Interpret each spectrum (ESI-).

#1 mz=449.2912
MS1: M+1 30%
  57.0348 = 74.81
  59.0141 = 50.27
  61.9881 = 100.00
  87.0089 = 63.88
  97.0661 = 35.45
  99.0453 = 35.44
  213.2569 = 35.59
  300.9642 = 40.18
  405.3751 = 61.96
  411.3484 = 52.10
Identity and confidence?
Best ion formula, uncertain: C26H41O6-. This scan alone may not settle the call. RT 347 s. CE 28.

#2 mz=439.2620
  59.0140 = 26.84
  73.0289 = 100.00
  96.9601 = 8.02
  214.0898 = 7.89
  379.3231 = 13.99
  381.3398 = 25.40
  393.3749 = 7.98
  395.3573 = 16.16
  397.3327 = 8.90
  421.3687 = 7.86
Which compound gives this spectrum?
Fragments with one fitting formula: 59.0140 C2H3O2-. The spectrum may be mixed. RT 348 s. CE 28.

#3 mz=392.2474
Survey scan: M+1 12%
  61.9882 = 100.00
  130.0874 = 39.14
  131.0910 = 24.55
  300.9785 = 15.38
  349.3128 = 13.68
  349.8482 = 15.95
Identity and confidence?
Fragments with one fitting formula: 130.0874 C6H12NO2-. Ranked ion formulas (unconfirmed): C19H38NO5S- 0.26. RT 348 s. CE 28.

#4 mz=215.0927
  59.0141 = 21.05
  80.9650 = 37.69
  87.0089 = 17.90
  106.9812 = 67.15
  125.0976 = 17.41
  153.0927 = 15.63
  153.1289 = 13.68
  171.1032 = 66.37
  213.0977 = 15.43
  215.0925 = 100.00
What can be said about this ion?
Losses from the precursor: CO2 to 171.1032. Composition C10H15O5-; not identified further. Confidence 1.00. The spectrum may be mixed. RT 349 s. CE 28.

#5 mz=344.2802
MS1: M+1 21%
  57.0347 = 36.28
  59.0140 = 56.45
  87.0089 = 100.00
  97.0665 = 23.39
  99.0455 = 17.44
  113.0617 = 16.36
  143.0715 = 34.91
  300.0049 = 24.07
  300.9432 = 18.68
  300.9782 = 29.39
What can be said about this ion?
Fragments with one fitting formula: 143.0715 C7H11O3-, 99.0455 C5H7O2-, 97.0665 C6H9O-, 87.0089 C3H3O3-, 59.0140 C2H3O2-, 57.0347 C3H5O-. Ranked ion formulas (unconfirmed): C19H38NO4- 0.54. Top candidate: [M-H]- of C19H39NO4. RT 366 s. CE 28.

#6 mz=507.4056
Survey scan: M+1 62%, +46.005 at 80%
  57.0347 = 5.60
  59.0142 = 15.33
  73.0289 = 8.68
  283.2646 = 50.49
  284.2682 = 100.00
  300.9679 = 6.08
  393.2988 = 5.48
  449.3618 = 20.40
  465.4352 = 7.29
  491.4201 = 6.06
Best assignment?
Best ion formula, uncertain: C31H55O5-. This ion alone may not settle the call. Some main peaks are unassigned, so the spectrum may be mixed. RT 368 s. CE 28.

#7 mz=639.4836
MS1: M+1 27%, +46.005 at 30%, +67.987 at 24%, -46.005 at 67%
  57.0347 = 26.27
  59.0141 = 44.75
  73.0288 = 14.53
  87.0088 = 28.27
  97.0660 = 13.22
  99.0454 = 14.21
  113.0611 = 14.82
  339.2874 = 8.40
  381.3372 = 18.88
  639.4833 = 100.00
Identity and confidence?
Fragments with one fitting formula: 113.0611 C6H9O2-, 99.0454 C5H7O2-, 97.0660 C6H9O-, 87.0088 C3H3O3-, 59.0141 C2H3O2-, 57.0347 C3H5O-. RT 370 s. CE 28.

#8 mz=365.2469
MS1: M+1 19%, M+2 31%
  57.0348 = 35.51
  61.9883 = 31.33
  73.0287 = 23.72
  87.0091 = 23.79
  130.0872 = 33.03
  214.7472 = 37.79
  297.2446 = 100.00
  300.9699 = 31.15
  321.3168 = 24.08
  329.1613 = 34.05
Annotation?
Fragments with one fitting formula: 87.0091 C3H3O3-, 57.0348 C3H5O-. RT 383 s. CE 28.

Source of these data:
Sample origin: Mus musculus
Instrument: Thermo Q Exactive HF hybrid Orbitrap
Medium: standard chow diet
Material: liver
Title: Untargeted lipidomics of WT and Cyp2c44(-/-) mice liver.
